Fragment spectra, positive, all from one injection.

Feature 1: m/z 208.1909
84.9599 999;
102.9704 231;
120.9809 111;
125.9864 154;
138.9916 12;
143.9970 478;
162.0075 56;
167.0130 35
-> Best ion formula, uncertain: C10H26NO3+. This spectrum alone may not be enough to confirm it. Some main peaks are unassigned, so the spectrum may be mixed. Elutes at 292 s.

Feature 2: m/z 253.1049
81.0698 42 (C6H9+);
83.0107 33 (C2H4NaO2+);
85.0648 43 (C5H9O+);
93.0700 69 (C7H9+);
95.0855 92 (C7H11+);
99.0434 32 (C5H7O2+);
105.0697 46 (C8H9+);
107.0857 38 (C8H11+);
109.1013 69 (C8H13+);
111.0803 131 (C7H11O+);
119.0855 66 (C9H11+);
121.1010 62 (C9H13+);
123.1166 34 (C9H15+);
133.1013 61 (C10H13+);
147.1171 44;
151.1119 34 (C10H15O+);
159.1169 35;
161.1327 38;
171.1025 43 (C9H15O3+ (loss of C2H3NaO2));
177.1274 34;
189.1635 55;
193.0839 528 (C9H14NaO3+ (loss of C2H4O2));
193.1212 38;
217.1231 33;
217.1602 33;
235.1329 44;
235.1697 81;
253.1048 999 (C11H18NaO5+ precursor)
-> Best ion formula, uncertain: C11H18NaO5+. Estimated probability 0.55. Elutes at 329 s.

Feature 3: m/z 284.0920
97.0424 22;
131.9341 22;
153.9252 24;
166.1310 24;
176.9109 23;
200.1078 67 (C13H14NO+ (loss of C3O3));
228.1024 129 (C14H14NO2+ (loss of C2O2));
284.0922 999 (C16H14NO4+ precursor)
-> Best ion formula, uncertain: C16H14NO4+. A better scan would help confirm this. Estimated probability 0.80. Elutes at 413 s.
Candidates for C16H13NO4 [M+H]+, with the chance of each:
4-methoxy-2-(3-methoxyphenyl)-1-oxidoindol-1-ium-3-one, COc1cccc(C2=[N+]([O-])c3cccc(OC)c3C2=O)c1, p=7%
4-methoxy-2-(2-methoxyphenyl)-1-oxidoindol-1-ium-3-one, COc1ccccc1C1=[N+]([O-])c2cccc(OC)c2C1=O, p=3%
not listed, p=90%

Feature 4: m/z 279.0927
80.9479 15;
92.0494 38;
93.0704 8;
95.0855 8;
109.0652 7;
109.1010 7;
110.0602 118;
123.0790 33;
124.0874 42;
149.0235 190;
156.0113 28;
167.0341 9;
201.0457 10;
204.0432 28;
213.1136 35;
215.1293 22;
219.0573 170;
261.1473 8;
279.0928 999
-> Low-mass fragments fit 124.0874 C6H10N3+, 110.0602 C6H8NO+, 92.0494 C6H6N+. Elutes at 195 s.

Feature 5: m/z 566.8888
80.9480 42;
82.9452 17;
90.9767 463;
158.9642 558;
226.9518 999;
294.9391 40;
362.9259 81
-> Likely inorganic or metal-containing ion. Estimated probability 0.80. Elutes at 38 s.

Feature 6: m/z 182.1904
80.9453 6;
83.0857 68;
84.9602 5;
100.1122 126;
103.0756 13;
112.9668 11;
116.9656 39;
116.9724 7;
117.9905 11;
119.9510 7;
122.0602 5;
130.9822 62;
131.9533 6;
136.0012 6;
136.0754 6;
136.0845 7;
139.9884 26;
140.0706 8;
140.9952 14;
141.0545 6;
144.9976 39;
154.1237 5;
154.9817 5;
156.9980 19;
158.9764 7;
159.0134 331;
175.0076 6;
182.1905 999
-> Ion formula C12H24N+; adduct and structure open. Elutes at 44 s.

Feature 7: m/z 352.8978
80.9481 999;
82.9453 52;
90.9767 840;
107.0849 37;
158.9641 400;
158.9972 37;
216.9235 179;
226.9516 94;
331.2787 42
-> Likely inorganic or metal-containing ion. Estimated probability 0.80. Elutes at 39 s.

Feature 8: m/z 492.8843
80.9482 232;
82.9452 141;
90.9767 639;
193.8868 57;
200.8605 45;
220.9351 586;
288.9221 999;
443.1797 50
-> Likely inorganic or metal-containing ion. Estimated probability 0.80. Elutes at 38 s.

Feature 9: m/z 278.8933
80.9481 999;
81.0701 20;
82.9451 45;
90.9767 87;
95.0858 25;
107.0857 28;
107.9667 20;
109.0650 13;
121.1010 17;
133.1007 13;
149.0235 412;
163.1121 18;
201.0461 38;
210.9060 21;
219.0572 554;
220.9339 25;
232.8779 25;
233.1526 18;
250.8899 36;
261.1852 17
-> Likely inorganic or metal-containing ion. A better scan would help confirm this. Estimated probability 0.78. Elutes at 40 s.

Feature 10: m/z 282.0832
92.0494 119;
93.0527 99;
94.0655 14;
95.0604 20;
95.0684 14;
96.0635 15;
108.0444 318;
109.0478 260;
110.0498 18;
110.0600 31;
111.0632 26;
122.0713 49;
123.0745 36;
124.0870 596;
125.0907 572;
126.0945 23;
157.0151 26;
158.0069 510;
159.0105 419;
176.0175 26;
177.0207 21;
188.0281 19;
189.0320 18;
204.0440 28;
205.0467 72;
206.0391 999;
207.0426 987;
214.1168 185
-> Low-mass fragments fit 124.0870 C6H10N3+, 108.0444 C6H6NO+, 92.0494 C6H6N+. Elutes at 238 s.

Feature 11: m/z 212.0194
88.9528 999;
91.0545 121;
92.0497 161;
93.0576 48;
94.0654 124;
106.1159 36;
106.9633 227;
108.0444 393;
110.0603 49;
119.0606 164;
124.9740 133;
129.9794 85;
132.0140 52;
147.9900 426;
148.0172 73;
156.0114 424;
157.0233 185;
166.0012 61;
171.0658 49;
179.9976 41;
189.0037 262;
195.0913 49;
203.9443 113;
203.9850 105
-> Low-mass fragments fit 108.0444 C6H6NO+. Elutes at 296 s.

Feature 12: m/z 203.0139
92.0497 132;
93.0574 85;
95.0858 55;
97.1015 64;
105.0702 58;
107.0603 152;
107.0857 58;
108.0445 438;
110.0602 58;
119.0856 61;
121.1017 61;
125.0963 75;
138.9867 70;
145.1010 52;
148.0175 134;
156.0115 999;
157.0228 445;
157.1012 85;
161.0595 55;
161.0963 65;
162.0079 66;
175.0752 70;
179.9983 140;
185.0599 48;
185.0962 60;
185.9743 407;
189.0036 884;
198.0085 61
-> Low-mass fragments fit 108.0445 C6H6NO+, 107.0603 C6H7N2+. Elutes at 299 s.

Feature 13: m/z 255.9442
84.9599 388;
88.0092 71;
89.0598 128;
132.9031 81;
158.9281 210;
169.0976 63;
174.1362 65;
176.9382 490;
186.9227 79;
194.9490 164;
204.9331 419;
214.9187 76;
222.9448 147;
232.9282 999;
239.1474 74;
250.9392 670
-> Likely inorganic or metal-containing ion. Estimated probability 0.80. Elutes at 208 s.

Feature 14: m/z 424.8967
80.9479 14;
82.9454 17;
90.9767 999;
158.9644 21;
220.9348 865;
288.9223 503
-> Likely inorganic or metal-containing ion. A better scan would help confirm this. Estimated probability 0.78. Elutes at 37 s.

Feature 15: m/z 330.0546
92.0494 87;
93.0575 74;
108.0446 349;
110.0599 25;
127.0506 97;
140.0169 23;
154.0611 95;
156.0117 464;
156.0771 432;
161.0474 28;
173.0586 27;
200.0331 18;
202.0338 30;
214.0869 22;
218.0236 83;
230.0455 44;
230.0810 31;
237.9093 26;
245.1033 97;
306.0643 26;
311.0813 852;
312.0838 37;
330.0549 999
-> Low-mass fragments fit 127.0506 C5H7N2O2+, 108.0446 C6H6NO+, 92.0494 C6H6N+. Elutes at 375 s.

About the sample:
MS platform: Q Exactive
Study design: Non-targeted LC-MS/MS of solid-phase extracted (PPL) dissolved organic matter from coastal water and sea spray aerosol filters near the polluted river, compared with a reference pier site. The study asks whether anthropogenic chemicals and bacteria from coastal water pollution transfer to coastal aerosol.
Sample metadata: run type: blank
Dataset: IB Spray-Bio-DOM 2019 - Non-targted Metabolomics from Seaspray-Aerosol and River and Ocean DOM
